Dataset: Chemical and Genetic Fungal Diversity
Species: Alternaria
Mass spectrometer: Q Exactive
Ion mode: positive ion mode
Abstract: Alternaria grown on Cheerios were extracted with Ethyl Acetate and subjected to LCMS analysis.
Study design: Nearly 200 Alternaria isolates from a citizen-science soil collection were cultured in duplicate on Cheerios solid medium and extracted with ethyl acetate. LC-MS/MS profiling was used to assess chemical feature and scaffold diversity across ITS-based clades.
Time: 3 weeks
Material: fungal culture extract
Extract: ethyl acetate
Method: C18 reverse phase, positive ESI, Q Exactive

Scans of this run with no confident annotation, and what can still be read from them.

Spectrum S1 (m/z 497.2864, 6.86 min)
497.2840; 100.0 = C28H42NaO6+ (precursor) | 372.2210; 4.9 | 371.2179; 35.6 = C21H32NaO4+ | 354.2103; 1.1 | 353.2074; 8.5 = C21H30NaO3+ | 326.3031; 1.4 | 326.2164; 0.8 | 325.2127; 6.6 = C20H30NaO2+
229.0827; 1.8 = C12H14NaO3+ | 184.0728; 5.4 = C9H12O4+• | 156.1378; 21.2 | 104.1068; 3.0 | 86.0963; 0.8 | 84.0806; 0.9
Annotation?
Likely formula C28H42O6 ([M+Na]+, ion C28H42NaO6+). Class: Prenol lipids.

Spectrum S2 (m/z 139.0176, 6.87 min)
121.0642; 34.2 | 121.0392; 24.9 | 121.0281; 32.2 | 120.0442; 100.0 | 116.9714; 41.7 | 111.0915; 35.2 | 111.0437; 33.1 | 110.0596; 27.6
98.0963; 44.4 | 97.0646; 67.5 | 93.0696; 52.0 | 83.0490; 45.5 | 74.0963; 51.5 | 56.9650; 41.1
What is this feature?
Reads as calcium adduct ion (CaC4H7N2O+). A better scan would help confirm this.

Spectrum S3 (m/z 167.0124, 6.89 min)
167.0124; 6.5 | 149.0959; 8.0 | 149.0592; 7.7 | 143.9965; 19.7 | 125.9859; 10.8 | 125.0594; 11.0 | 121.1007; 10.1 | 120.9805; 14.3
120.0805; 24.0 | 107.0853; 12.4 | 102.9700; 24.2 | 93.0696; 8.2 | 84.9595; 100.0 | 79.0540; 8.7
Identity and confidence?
Reads as calcium adduct ion (CaC5H7N2O2+).

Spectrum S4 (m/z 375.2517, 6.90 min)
375.2513; 37.4 = C23H35O4+ (precursor) | 325.2150; 46.3 = C22H29O2+ (loss of CH6O2) | 311.1995; 35.7 = C21H27O2+ (loss of C2H8O2) | 293.1898; 38.8 = C21H25O+ (loss of C2H10O3) | 201.1633; 35.6 = C15H21+ | 189.1633; 91.9 = C14H21+ | 153.0542; 67.0 = C8H9O3+ | 125.0594; 42.9 = C7H9O2+
123.0437; 52.4 = C7H7O2+ | 119.0852; 41.9 = C9H11+ | 109.1009; 100.0 = C8H13+ | 107.0852; 35.8 = C8H11+ | 95.0852; 41.7 = C7H11+ | 69.0698; 46.9 = C5H9+
Annotation?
Likely formula C23H34O4 ([M+H]+, ion C23H35O4+). Class: Prenol lipids.

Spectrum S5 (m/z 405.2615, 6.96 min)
405.2611; 100.0 = C24H37O5+ (precursor) | 373.2351; 38.3 = C23H33O4+ (loss of CH4O) | 341.2075; 58.8 | 251.2000; 33.7 = C16H27O2+ | 191.1790; 19.8 = C14H23+ | 155.0699; 28.4 = C8H11O3+ | 135.1165; 25.1 = C10H15+ | 123.0437; 93.2 = C7H7O2+
121.1009; 29.3 = C9H13+ | 109.1009; 32.1 = C8H13+ | 107.0853; 24.8 = C8H11+ | 95.0853; 38.4 = C7H11+ | 95.0489; 47.8 = C6H7O+ | 81.0697; 32.6 = C6H9+
Annotation?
Ion formula probably C24H37O5+.

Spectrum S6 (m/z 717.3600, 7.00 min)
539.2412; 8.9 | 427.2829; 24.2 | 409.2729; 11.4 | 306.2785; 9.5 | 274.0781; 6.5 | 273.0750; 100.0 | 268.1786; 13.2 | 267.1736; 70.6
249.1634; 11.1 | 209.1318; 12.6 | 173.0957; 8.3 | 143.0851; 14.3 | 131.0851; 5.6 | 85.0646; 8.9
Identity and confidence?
Fragments with one fitting formula: 143.0851 C11H11+, 131.0851 C10H11+, 85.0646 C5H9O+. Ranked ion formulas (unconfirmed): C34H57N2O12S+ (95% of fragment height). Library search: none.

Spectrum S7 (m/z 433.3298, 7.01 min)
433.3294; 20.2 = C27H45O4+ (precursor) | 416.3223; 6.0 | 415.3192; 29.6 = C27H43O3+ (loss of H2O) | 357.2774; 7.4 = C24H37O2+ (loss of C3H8O2) | 274.2237; 12.7 | 273.2205; 100.0 = C19H29O+ | 256.2134; 11.0 | 255.2099; 82.2 = C19H27+
173.1320; 5.1 = C13H17+ | 161.1319; 10.3 = C12H17+ | 159.1163; 5.9 = C12H15+ | 147.1163; 9.2 = C11H15+ | 113.0593; 7.3 = C6H9O2+ | 85.0645; 7.6 = C5H9O+
Annotation?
Tentatively Barbourgenin, CC1C2C(CC3C4CCC5CC(O)CCC5(C)C4CCC32C)OC12CCC(CO)CO2 or a related isomer (C27H44O4, [M+H]+).

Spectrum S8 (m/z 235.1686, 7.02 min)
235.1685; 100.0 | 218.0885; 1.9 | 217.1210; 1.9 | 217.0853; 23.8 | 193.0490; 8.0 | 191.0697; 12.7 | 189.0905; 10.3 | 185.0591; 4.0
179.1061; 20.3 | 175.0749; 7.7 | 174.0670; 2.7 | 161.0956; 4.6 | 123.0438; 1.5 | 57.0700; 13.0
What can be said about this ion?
Likely formula C15H22O2 ([M+H]+, ion C15H23O2+).

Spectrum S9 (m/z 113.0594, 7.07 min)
113.0594; 100.0 = C6H9O2+ (precursor) | 96.0805; 7.2 | 96.0078; 2.5 | 79.0540; 3.8 | 72.0806; 2.1 | 71.0490; 1.5 | 70.0650; 4.2 | 70.0368; 2.1
70.0286; 4.9 | 69.0698; 2.8 | 69.0334; 69.9 = C4H5O+ (loss of C2H4O) | 68.0494; 4.2 | 67.0542; 1.6 | 53.0024; 2.0
Best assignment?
Tentatively (Hydroxyethyl)methacrylate, C=C(C)C(=O)OCCO (C6H10O3, [M+H-H2O]+).
Possible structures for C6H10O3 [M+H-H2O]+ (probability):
  (Hydroxyethyl)methacrylate, C=C(C)C(=O)OCCO, p=67%
  other, p=33%

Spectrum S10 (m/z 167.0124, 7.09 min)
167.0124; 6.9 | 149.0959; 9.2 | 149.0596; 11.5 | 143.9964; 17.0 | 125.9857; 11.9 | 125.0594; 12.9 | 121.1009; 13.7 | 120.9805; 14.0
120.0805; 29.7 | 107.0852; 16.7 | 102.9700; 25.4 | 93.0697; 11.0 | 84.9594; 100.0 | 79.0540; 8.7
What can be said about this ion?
No confident formula. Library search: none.

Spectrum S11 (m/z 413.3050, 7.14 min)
413.3035; 22.2 = C27H41O3+ (precursor) | 355.2616; 5.8 = C24H35O2+ (loss of C3H6O) | 272.2082; 12.8 | 271.2048; 100.0 = C19H27O+ | 271.1552; 3.8 | 253.1944; 8.9 = C19H25+ | 214.1067; 10.6 | 213.1631; 4.5 = C16H21+
182.1170; 7.1 | 161.1320; 40.4 = C12H17+ | 113.0593; 6.3 = C6H9O2+ | 95.0852; 3.3 | 95.0488; 3.3 | 85.0645; 5.3 = C5H9O+
Best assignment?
Likely formula C27H40O3 ([M+H]+, ion C27H41O3+).

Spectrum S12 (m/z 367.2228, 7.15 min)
367.2231; 100.0 = C22H32NaO3+ (precursor) | 218.0777; 1.5 | 178.0554; 2.3 | 177.0518; 50.8 = C8H10NaO3+
Which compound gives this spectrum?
Ion formula probably C22H32NaO3+. Class: Prenol lipids.
Possible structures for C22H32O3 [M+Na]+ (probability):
  Tricycloalternarene 4a, COC1CCC(=O)C2=C1OC1(C)CC=C(C(C)CCC=C(C)C)C1C2, p=19%
  Tricycloalternarene 4b, COC1CCC2=C(CC3C(C(C)CCC=C(C)C)=CCC3(C)O2)C1=O, p=16%
  other, p=65%

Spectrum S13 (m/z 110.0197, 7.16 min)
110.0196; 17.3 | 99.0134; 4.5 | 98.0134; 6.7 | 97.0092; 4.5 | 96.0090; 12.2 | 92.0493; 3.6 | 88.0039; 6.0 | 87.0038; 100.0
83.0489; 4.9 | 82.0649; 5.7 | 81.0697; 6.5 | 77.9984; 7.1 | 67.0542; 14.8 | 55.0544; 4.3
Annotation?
Reads as magnesium adduct ion (MgC2H4N3O+). A better scan would help confirm this.

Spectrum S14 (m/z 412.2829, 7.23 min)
412.2831; 48.6 = C26H38NO3+ (precursor) | 394.2727; 21.0 = C26H36NO2+ (loss of H2O) | 271.2048; 89.6 = C19H27O+ | 253.1944; 10.0 = C19H25+ | 231.1737; 8.3 = C16H23O+ | 225.1631; 11.2 = C17H21+ | 214.1067; 100.0 | 213.1632; 15.8 = C16H21+
196.0962; 9.6 = C10H14NO3+ | 182.1171; 70.2 = C10H16NO2+ | 170.1170; 16.5 = C9H16NO2+ | 161.1320; 36.7 = C12H17+ | 143.0851; 10.3 = C11H11+ | 95.0852; 7.9 = C7H11+
Which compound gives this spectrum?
Ion formula C26H38NO3+; adduct and structure open. Class: Prenol lipids.

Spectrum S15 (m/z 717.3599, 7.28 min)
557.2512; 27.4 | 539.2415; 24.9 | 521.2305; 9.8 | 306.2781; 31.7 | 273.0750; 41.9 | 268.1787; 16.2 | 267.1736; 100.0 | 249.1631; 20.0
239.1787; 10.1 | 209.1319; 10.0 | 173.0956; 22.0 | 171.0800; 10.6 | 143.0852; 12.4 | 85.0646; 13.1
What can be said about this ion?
Fragments with one fitting formula: 143.0852 C11H11+, 85.0646 C5H9O+. No confident formula. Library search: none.

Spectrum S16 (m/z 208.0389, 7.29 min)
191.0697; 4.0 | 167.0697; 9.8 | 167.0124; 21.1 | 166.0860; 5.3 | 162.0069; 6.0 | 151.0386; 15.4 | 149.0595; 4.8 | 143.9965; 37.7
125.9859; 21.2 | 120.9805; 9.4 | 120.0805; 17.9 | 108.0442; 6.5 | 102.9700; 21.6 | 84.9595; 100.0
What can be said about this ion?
Reads as calcium adduct ion (CaC7H10N3O2+).

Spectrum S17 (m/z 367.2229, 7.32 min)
367.2229; 100.0 = C22H32NaO3+ (precursor) | 218.0783; 3.2 | 178.0551; 2.9 | 177.0517; 58.6 = C8H10NaO3+ | 95.0853; 1.3 | 86.0598; 2.2
Identity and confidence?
Ion formula probably C22H32NaO3+. Class: Prenol lipids.
Possible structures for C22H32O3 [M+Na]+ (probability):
  Tricycloalternarene 4a, COC1CCC(=O)C2=C1OC1(C)CC=C(C(C)CCC=C(C)C)C1C2, p=19%
  Tricycloalternarene 4b, COC1CCC2=C(CC3C(C(C)CCC=C(C)C)=CCC3(C)O2)C1=O, p=16%
  other, p=65%

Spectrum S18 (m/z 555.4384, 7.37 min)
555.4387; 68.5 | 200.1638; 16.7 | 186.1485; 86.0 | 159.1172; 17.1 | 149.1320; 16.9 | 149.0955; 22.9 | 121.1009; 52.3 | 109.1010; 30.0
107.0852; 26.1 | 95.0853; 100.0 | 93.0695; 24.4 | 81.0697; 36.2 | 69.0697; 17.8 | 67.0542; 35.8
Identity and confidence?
Fragments with one fitting formula: 149.1320 C11H17+, 149.0955 C10H13O+, 121.1009 C9H13+, 109.1010 C8H13+, 107.0852 C8H11+, 95.0853 C7H11+, 93.0695 C7H9+, 81.0697 C6H9+, 69.0697 C5H9+, 67.0542 C5H7+. Ranked ion formulas (unconfirmed): C30H60N4O3P+ (100% of fragment height). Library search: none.

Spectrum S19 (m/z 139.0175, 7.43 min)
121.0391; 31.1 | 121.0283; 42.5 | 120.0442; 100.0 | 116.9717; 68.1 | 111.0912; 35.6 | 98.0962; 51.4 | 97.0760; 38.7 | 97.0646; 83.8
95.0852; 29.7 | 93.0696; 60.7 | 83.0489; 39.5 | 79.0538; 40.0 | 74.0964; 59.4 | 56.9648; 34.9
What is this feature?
No confident formula. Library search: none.

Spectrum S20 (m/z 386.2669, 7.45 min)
386.2668; 100.0 = C24H36NO3+ (precursor) | 369.2594; 6.9 | 368.2573; 50.6 = C24H34NO2+ (loss of H2O) | 324.3255; 8.2 | 306.2785; 6.7 | 247.1665; 7.4 | 214.1069; 77.9 | 196.1328; 21.4 = C11H18NO2+
196.0964; 7.5 = C10H14NO3+ | 191.1791; 13.2 = C14H23+ | 175.1476; 8.5 = C13H19+ | 173.1320; 22.8 = C13H17+ | 170.1171; 37.3 = C9H16NO2+ | 95.0854; 9.3 = C7H11+
Identity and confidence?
Likely formula C24H35NO3 ([M+H]+, ion C24H36NO3+).

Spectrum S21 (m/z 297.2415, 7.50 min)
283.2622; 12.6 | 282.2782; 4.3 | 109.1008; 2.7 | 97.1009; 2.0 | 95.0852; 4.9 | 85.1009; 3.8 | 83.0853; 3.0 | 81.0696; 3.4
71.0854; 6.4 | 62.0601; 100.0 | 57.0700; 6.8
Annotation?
Ion formula C18H33O3+; adduct and structure open. A better scan would help confirm this. Much of the strong signal is not assigned to this ion.

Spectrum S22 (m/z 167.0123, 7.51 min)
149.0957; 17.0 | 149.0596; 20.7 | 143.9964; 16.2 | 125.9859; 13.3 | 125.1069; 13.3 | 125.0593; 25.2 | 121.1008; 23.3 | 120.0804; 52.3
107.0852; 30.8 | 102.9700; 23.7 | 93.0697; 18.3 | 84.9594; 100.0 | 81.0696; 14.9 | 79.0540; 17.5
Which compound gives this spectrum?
No confident formula. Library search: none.

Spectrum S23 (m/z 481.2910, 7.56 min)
481.2905; 100.0 = C28H42NaO5+ (precursor) | 396.2494; 1.3 | 356.2263; 5.9 | 355.2229; 44.7 = C21H32NaO3+
Best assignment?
Likely formula C28H42O5 ([M+Na]+, ion C28H42NaO5+). Class: Prenol lipids.
Possible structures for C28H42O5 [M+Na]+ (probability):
  Chaxine B, CC(C)C(C)C=CC(C)C1CCC2C(=CC(=O)OC3(C)CCC(O)CC3=O)C(=O)CCC21C, p=30%
  CC(C)C(C)C=CC(C)C1CCC2C(=CC(=O)OC3CCC(C)(O)C(=O)C3)C(=O)CCC21C, p=5%
  other, p=65%

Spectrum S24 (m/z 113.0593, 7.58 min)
113.0593; 100.0 = C6H9O2+ (precursor) | 97.0647; 1.5 | 96.0804; 6.9 | 96.0078; 2.2 | 79.0540; 4.1 | 72.0806; 1.7 | 70.0651; 3.5 | 70.0368; 1.8
70.0286; 3.7 | 69.0698; 3.0 = C5H9+ (loss of CO2) | 69.0334; 68.1 = C4H5O+ (loss of C2H4O) | 68.0494; 2.8 | 67.0541; 2.0 | 53.0023; 1.7
Best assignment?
Tentatively (Hydroxyethyl)methacrylate, C=C(C)C(=O)OCCO (C6H10O3, [M+H-H2O]+).
Possible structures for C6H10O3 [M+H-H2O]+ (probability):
  (Hydroxyethyl)methacrylate, C=C(C)C(=O)OCCO, p=67%
  other, p=33%

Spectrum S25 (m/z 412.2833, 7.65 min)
412.2831; 53.1 = C26H38NO3+ (precursor) | 394.2729; 25.0 = C26H36NO2+ (loss of H2O) | 384.2891; 8.2 = C25H38NO2+ (loss of CO) | 231.1738; 9.6 = C16H23O+ | 225.1632; 9.9 = C17H21+ | 217.1944; 8.7 = C16H25+ | 214.1068; 100.0 | 213.1632; 14.2 = C16H21+
196.1329; 7.7 = C11H18NO2+ | 196.0962; 9.7 = C10H14NO3+ | 182.1171; 69.1 = C10H16NO2+ | 170.1171; 16.7 = C9H16NO2+ | 143.0851; 8.7 = C11H11+ | 69.0698; 10.3 = C5H9+
Best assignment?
Ion formula C26H38NO3+; adduct and structure open. Class: Prenol lipids.

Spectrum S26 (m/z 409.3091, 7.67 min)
409.3090; 100.0 = C28H41O2+ (precursor) | 391.2982; 9.6 = C28H39O+ (loss of H2O) | 321.2202; 14.0 = C23H29O+ (loss of C5H12O) | 309.2204; 10.4 = C22H29O+ | 295.2047; 15.1 = C21H27O+ | 267.1736; 29.2 = C19H23O+ | 251.1788; 5.9 = C19H23+ | 223.1474; 5.8 = C17H19+
213.1268; 22.8 = C15H17O+ | 195.1164; 13.1 = C15H15+ | 185.1320; 8.1 = C14H17+ | 83.0853; 5.8 = C6H11+ | 71.0854; 17.6 = C5H11+ | 69.0698; 17.0 = C5H9+
What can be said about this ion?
Ion formula probably C28H41O2+. A better scan would help confirm this.

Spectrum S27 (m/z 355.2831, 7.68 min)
337.2724; 54.0 = C21H37O3+ (loss of H2O) | 263.2363; 97.6 = C18H31O+ (loss of C3H8O3) | 245.2257; 86.1 = C18H29+ | 161.1320; 27.9 = C12H17+ | 149.1321; 28.8 = C11H17+ | 123.1165; 41.5 = C9H15+ | 121.1008; 45.4 = C9H13+ | 109.1009; 67.5 = C8H13+
97.1010; 30.5 = C7H13+ | 95.0853; 100.0 = C7H11+ | 83.0853; 38.6 = C6H11+ | 81.0697; 93.8 = C6H9+ | 69.0698; 34.6 = C5H9+ | 67.0542; 57.7 = C5H7+
What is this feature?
Likely formula C21H38O4 ([M+H]+, ion C21H39O4+).

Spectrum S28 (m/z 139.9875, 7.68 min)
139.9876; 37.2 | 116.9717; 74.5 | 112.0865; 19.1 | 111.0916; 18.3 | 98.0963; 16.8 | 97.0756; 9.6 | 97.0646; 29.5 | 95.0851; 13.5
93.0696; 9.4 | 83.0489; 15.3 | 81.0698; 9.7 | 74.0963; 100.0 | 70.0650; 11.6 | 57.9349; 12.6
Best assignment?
No confident formula. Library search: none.

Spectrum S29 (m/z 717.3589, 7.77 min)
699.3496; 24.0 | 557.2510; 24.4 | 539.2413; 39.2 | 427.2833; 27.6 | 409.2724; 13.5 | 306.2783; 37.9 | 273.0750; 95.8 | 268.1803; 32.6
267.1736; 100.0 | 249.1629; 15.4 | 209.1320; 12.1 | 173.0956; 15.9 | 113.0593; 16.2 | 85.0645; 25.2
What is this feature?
Neutral losses: H2O to 699.3496. Ranked ion formulas (unconfirmed): C41H48F3N4O4+ (100% of fragment height). The first would be C41H47F3N4O4 as [M+H]+. Assuming C41H48F3N4O4+: main product ions: 699.3496 C41H46F3N4O3+, 557.2510 C33H32F3N4O+, 539.2413 C33H30F3N4+, 306.2783 C20H36NO+, 267.1736 C19H23O+, 249.1629 C19H21+, 209.1320 C16H17+, 173.0956 C12H13O+, 113.0593 C6H9O2+, 85.0645 C5H9O+. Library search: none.
